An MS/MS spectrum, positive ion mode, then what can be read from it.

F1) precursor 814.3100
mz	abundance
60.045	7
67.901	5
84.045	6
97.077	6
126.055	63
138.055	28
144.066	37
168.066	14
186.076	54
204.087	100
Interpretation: Low-mass fragments fit 168.066 C8H10NO3+, 144.066 C6H10NO3+, 126.055 C6H8NO2+, 84.045 C4H6NO+, 60.045 C2H6NO+. Elutes at 5.3 min.

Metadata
Organism: Mus musculus
Instrument: Q Exactive
Preparation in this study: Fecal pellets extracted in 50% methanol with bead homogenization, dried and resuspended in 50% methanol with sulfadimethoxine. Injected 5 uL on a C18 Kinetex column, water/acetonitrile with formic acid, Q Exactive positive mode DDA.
Run details: time: day 48; strain: C57BL/6N; material: feces; latitude and longitude as deposited: 40.10 N, 107.25 W; social defeat: SHC; method: C18 reverse phase, positive mode, Q Exactive; treatment: heat-killed Mycobacterium vaccae immunization (vs vehicle); setting: normal light:dark cycle
Study: ONR Primary - Stool
Tags: GNPS, stool, sleep, metabolomics
Accession: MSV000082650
